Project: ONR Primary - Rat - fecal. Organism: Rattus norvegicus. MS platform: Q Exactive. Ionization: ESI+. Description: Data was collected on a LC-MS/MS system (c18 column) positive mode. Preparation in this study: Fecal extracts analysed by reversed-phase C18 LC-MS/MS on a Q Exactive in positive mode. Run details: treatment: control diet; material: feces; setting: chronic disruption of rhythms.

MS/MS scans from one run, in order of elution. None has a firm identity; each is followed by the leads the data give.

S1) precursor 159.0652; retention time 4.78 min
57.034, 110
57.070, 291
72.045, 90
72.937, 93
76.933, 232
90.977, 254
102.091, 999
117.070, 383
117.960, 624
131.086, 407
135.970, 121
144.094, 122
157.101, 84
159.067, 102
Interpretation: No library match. No confident formula. Low-mass fragments fit 57.070 C4H9+, 57.034 C3H5O+.

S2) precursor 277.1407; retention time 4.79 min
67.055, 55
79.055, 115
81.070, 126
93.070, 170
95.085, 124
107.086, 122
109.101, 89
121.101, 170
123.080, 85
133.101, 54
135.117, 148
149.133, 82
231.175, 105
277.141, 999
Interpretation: Likely formula C14H22O4 ([M+Na]+, ion C14H22NaO4+). Confidence 0.78.
Peaks: 67.055 C5H7+; 79.055 C6H7+; 81.070 C6H9+; 93.070 C7H9+; 95.085 C7H11+; 107.086 C8H11+; 109.101 C8H13+; 121.101 C9H13+; 123.080 C8H11O+; 133.101 C10H13+; 135.117 C10H15+; 149.133 C11H17+; 277.141 C14H22NaO4+ precursor

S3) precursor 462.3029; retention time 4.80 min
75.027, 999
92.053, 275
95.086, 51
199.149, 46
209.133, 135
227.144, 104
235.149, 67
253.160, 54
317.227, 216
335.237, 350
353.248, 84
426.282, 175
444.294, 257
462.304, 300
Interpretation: [M+H-H2O]+ of C27H45NO4S; best candidate, uncertain: CSCCNC(=O)CCC(C)C1CCC2C3C(=O)CC4CC(O)CCC4(C)C3CC(O)C12C. Confidence 0.57.
Ranked candidates for C27H45NO4S [M+H-H2O]+: CSCCNC(=O)CCC(C)C1CCC2C3C(=O)CC4CC(O)CCC4(C)C3CC(O)C12C, p=0.57; other, p=0.43
Peaks: 75.027 C3H7S+; 92.053 C3H10NS+; 95.086 C7H11+; 209.133 C16H17+; 227.144 C16H19O+; 235.149 C18H19+; 253.160 C18H21O+; 317.227 C24H29+; 335.237 C24H31O+; 353.248 C24H33O2+; 426.282 C27H40NOS+ loss of 2 H2O; 444.294 C27H42NO2S+ loss of H2O; 462.304 C27H44NO3S+ precursor

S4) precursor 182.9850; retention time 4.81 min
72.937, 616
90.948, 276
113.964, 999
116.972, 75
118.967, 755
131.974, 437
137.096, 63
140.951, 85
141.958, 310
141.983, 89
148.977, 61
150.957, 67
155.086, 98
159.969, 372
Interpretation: Likely inorganic or metal-containing ion. Confidence 0.80.

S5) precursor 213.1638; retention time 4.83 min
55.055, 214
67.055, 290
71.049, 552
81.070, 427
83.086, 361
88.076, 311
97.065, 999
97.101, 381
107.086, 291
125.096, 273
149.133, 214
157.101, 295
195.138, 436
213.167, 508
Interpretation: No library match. No confident formula. Losses from the precursor: C4H8 to 157.101. Low-mass fragments fit 157.101 C12H13+, 107.086 C8H11+, 83.086 C6H11+, 81.070 C6H9+, 67.055 C5H7+, 55.055 C4H7+.

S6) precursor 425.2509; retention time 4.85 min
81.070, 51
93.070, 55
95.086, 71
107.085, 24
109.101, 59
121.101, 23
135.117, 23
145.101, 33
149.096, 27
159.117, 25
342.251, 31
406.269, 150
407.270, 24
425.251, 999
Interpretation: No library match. No confident formula. Low-mass fragments fit 159.117 C12H15+, 149.096 C10H13O+, 145.101 C11H13+, 135.117 C10H15+, 121.101 C9H13+, 109.101 C8H13+, 107.085 C8H11+, 95.086 C7H11+, 93.070 C7H9+, 81.070 C6H9+.

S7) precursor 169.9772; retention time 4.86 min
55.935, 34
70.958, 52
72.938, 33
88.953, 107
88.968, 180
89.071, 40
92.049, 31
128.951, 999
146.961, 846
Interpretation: Likely inorganic or metal-containing ion. Confidence 0.80.

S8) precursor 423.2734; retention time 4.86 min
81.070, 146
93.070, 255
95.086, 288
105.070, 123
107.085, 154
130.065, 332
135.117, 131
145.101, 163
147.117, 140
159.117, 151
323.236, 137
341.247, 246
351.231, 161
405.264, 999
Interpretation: Likely formula C24H38O6 ([M+H]+, ion C24H39O6+). A better scan would help confirm this. Confidence 0.89.
Peaks: 81.070 C6H9+; 93.070 C7H9+; 95.086 C7H11+; 105.070 C8H9+; 107.085 C8H11+; 135.117 C10H15+; 145.101 C11H13+; 147.117 C11H15+; 159.117 C12H15+; 323.236 C23H31O+; 341.247 C23H33O2+ loss of CH6O4; 351.231 C24H31O2+ loss of H8O4; 405.264 C24H37O5+ loss of H2O

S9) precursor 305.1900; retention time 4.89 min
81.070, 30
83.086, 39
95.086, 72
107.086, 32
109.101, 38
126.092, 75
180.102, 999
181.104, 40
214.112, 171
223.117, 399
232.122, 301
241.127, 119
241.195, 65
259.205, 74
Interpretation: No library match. No confident formula. Low-mass fragments fit 126.092 C7H12NO+, 95.086 C7H11+.

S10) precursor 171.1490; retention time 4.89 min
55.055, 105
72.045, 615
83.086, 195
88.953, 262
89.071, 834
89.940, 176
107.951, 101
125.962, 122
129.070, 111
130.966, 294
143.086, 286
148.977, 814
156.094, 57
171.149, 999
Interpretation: [M+H]+ of C9H18N2O; best candidate, uncertain: 3-Cyclohexyl-1,1-dimethylurea, CN(C)C(=O)NC1CCCCC1.

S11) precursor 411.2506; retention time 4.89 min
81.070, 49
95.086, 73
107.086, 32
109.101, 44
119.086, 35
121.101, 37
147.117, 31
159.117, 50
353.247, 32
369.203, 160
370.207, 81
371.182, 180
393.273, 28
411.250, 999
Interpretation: Best ion formula, uncertain: C24H36NaO4+. Confidence 0.59.
Peaks: 81.070 C6H9+; 95.086 C7H11+; 107.086 C8H11+; 109.101 C8H13+; 119.086 C9H11+; 121.101 C9H13+; 147.117 C11H15+; 159.117 C12H15+; 353.247 C24H33O2+ loss of H3NaO2; 369.203 C21H30NaO4+ loss of C3H6; 411.250 C24H36NaO4+ precursor

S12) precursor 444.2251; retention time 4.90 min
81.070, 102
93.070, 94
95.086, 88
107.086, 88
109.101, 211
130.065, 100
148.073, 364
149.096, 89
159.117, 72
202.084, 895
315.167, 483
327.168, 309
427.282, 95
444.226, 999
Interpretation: Best ion formula, uncertain: C25H31N3NaO3+. A better scan would help confirm this. Confidence 0.86.
Peaks: 81.070 C6H9+; 93.070 C7H9+; 95.086 C7H11+; 107.086 C8H11+; 109.101 C8H13+; 130.065 C9H8N+; 148.073 C7H11NNaO+; 149.096 C10H13O+; 159.117 C12H15+; 202.084 C10H13NNaO2+; 315.167 C16H24N2NaO3+; 327.168 C17H24N2NaO3+; 444.226 C25H31N3NaO3+ precursor

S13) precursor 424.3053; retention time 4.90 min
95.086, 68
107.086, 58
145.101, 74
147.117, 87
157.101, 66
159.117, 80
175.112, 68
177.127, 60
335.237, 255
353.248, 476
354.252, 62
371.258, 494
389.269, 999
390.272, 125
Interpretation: [M+NH4]+ of C24H38O5; probably CC(CCC(=O)O)C1CCC2C3C(=O)C(O)C4CC(O)CCC4(C)C3CCC12C or a near isomer. Confidence 0.75.
Ranked candidates for C24H38O5 [M+NH4]+: CC(CCC(=O)O)C1CCC2C3C(=O)C(O)C4CC(O)CCC4(C)C3CCC12C, p=0.11; other, p=0.89
Peaks: 95.086 C7H11+; 107.086 C8H11+; 145.101 C11H13+; 147.117 C11H15+; 157.101 C12H13+; 159.117 C12H15+; 175.112 C12H15O+; 177.127 C12H17O+; 335.237 C24H31O+ loss of H11NO4; 353.248 C24H33O2+ loss of H9NO3; 371.258 C24H35O3+ loss of 2 H2O + NH3; 389.269 C24H37O4+ loss of H2O + NH3

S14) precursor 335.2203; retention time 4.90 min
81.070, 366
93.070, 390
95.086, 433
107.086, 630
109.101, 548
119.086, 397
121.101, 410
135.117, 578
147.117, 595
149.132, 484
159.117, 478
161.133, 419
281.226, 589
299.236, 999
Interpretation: Best ion formula, uncertain: C20H31O4+. Confidence 0.59.
Peaks: 81.070 C6H9+; 93.070 C7H9+; 95.086 C7H11+; 107.086 C8H11+; 109.101 C8H13+; 119.086 C9H11+; 121.101 C9H13+; 135.117 C10H15+; 147.117 C11H15+; 149.132 C11H17+; 159.117 C12H15+; 161.133 C12H17+

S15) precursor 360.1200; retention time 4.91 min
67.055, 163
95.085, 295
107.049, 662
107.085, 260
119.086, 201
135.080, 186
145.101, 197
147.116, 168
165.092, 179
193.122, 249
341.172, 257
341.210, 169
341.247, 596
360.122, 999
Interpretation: Best ion formula, uncertain: C20H19NNaO4+. This ion alone may not settle the call. Confidence 0.89.
Peaks: 67.055 C5H7+; 95.085 C7H11+; 107.049 C7H7O+; 107.085 C8H11+; 119.086 C9H11+; 135.080 C9H11O+; 145.101 C11H13+; 147.116 C11H15+; 165.092 C10H13O2+; 360.122 C20H19NNaO4+ precursor

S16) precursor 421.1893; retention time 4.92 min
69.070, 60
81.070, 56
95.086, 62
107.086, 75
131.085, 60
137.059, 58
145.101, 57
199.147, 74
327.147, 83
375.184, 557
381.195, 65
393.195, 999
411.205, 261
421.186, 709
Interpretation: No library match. Tentative formulas, best first: C19H33O8S+ (85% of fragment height); C20H29N4O4S+ (85% of fragment height). Losses from the precursor: CO to 393.195, CH2O2 to 375.184. Low-mass fragments fit 145.101 C11H13+, 131.085 C10H11+, 107.086 C8H11+, 95.086 C7H11+, 81.070 C6H9+, 69.070 C5H9+.

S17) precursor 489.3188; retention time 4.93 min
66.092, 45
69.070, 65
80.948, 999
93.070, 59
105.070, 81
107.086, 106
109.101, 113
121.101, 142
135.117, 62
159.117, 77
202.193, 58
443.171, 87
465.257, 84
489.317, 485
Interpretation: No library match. No confident formula. Low-mass fragments fit 159.117 C12H15+, 135.117 C10H15+, 121.101 C9H13+, 109.101 C8H13+, 107.086 C8H11+, 105.070 C8H9+, 93.070 C7H9+, 69.070 C5H9+.

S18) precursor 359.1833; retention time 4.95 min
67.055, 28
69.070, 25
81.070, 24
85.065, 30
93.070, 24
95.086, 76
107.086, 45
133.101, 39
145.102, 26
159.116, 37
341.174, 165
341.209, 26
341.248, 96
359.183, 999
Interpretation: Likely formula C19H28O5 ([M+Na]+, ion C19H28NaO5+). Confidence 0.73.
Peaks: 67.055 C5H7+; 69.070 C5H9+; 81.070 C6H9+; 85.065 C5H9O+; 93.070 C7H9+; 95.086 C7H11+; 107.086 C8H11+; 133.101 C10H13+; 145.102 C11H13+; 159.116 C12H15+; 341.174 C19H26NaO4+ loss of H2O; 359.183 C19H28NaO5+ precursor

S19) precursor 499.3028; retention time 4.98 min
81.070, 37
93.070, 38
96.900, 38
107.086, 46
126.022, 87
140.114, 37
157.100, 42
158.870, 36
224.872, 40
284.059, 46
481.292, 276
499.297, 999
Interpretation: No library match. No confident formula. Low-mass fragments fit 107.086 C8H11+, 93.070 C7H9+, 81.070 C6H9+.

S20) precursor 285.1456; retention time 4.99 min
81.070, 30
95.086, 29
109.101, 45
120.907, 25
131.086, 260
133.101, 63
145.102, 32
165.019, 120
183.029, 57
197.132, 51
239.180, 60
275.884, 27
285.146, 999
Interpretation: Best ion formula, uncertain: C16H22NaO3+. This ion alone may not settle the call. Confidence 0.61.
Peaks: 81.070 C6H9+; 95.086 C7H11+; 109.101 C8H13+; 131.086 C10H11+; 133.101 C10H13+; 197.132 C15H17+ loss of CH5NaO3; 285.146 C16H22NaO3+ precursor

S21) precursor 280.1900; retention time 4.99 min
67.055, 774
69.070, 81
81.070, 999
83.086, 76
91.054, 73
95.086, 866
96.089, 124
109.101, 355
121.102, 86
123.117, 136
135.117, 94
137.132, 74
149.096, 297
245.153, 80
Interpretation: Likely formula C16H22O3 ([M+NH4]+, ion C16H26NO3+). Confidence 0.72.
Peaks: 67.055 C5H7+; 69.070 C5H9+; 81.070 C6H9+; 83.086 C6H11+; 91.054 C7H7+; 95.086 C7H11+; 109.101 C8H13+; 121.102 C9H13+; 123.117 C9H15+; 135.117 C10H15+; 137.132 C10H17+; 149.096 C10H13O+

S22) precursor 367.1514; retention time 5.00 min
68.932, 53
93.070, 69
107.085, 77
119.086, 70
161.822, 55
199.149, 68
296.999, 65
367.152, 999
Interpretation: Best ion formula, uncertain: C20H24NaO5+. Confidence 0.68.
Ranked candidates for C20H24O5 [M+Na]+: CC(=O)OCC12CC=C(C)C(C1)C(c1ccccc1OC(C)=O)OC2, p=0.27; CC(=O)OCC12CC=C(C)C(C1)C(c1ccc(OC(C)=O)cc1)OC2, p=0.12; other, p=0.61
Peaks: 93.070 C7H9+; 107.085 C8H11+; 119.086 C9H11+; 199.149 C15H19+; 367.152 C20H24NaO5+ precursor

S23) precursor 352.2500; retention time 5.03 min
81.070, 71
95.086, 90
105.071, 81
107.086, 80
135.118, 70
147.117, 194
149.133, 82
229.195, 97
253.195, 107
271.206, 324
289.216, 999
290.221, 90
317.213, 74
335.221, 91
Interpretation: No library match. No confident formula. Low-mass fragments fit 149.133 C11H17+, 147.117 C11H15+, 107.086 C8H11+, 105.071 C8H9+, 95.086 C7H11+, 81.070 C6H9+.

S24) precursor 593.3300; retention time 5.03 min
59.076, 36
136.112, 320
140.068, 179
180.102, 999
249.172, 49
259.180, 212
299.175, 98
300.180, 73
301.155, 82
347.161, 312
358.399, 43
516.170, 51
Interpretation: [M+H]+ of C33H44N4O6; best candidate, uncertain: Urobilinogen, CCC1=C(C)C(Cc2[nH]c(Cc3[nH]c(CC4NC(=O)C(C)=C4CC)c(C)c3CCC(=O)O)c(CCC(=O)O)c2C)NC1=O. Confidence 0.59.
Ranked candidates for C33H44N4O6 [M+H]+: Urobilinogen, CCC1=C(C)C(Cc2[nH]c(Cc3[nH]c(CC4NC(=O)C(C)=C4CC)c(C)c3CCC(=O)O)c(CCC(=O)O)c2C)NC1=O, p=0.59; CCC1=C(C)C(Cc2[nH]c(Cc3[nH]c(CC4NC(=O)C(CC)=C4C)c(C)c3CCC(=O)O)c(CCC(=O)O)c2C)NC1=O, p=0.08; other, p=0.33
Peaks: 136.112 C9H14N+; 180.102 C10H14NO2+; 249.172 C13H21N4O+; 259.180 C16H23N2O+; 299.175 C18H23N2O2+; 300.180 C15H26NO5+; 301.155 C17H21N2O3+; 347.161 C18H23N2O5+

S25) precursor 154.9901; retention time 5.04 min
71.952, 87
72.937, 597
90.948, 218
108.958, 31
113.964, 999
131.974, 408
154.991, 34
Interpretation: Likely inorganic or metal-containing ion. Confidence 0.80.

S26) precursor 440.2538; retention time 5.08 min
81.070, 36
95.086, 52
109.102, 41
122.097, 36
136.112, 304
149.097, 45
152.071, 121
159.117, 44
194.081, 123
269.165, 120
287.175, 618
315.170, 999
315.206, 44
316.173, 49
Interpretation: Best ion formula, uncertain: C25H34N3O4+. This ion alone may not settle the call. Confidence 0.57.
Peaks: 95.086 C7H11+; 109.102 C8H13+; 136.112 C9H14N+; 149.097 C10H13O+; 152.071 C8H10NO2+; 159.117 C12H15+; 194.081 C10H12NO3+; 269.165 C17H21N2O+; 287.175 C17H23N2O2+; 315.170 C18H23N2O3+; 315.206 C19H27N2O2+

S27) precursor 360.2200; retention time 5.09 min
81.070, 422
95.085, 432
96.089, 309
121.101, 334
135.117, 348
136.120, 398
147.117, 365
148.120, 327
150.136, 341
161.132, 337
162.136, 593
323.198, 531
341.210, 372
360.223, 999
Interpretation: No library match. No confident formula. Low-mass fragments fit 161.132 C12H17+, 147.117 C11H15+, 135.117 C10H15+, 121.101 C9H13+, 95.085 C7H11+, 81.070 C6H9+.

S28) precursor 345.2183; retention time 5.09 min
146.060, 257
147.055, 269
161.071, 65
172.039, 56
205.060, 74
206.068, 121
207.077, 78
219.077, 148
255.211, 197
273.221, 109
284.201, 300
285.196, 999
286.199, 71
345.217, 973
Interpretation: Likely formula C20H28N2O3 ([M+H]+, ion C20H29N2O3+). Confidence 0.84.
Peaks: 146.060 C9H8NO+; 147.055 C8H7N2O+; 161.071 C9H9N2O+; 172.039 C10H6NO2+; 205.060 C10H9N2O3+; 206.068 C10H10N2O3+•; 207.077 C10H11N2O3+; 219.077 C11H11N2O3+; 255.211 C19H27+ loss of CH2N2O3; 273.221 C19H29O+ loss of CN2O2; 284.201 C19H26NO+ loss of CH3NO2; 285.196 C18H25N2O+ loss of C2H4O2; 345.217 C20H29N2O3+ precursor

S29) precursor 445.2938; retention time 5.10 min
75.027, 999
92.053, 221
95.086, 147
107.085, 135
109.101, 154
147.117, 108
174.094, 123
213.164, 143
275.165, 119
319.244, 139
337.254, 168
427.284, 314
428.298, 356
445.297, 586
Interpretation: Best ion formula, uncertain: C27H41O5+.
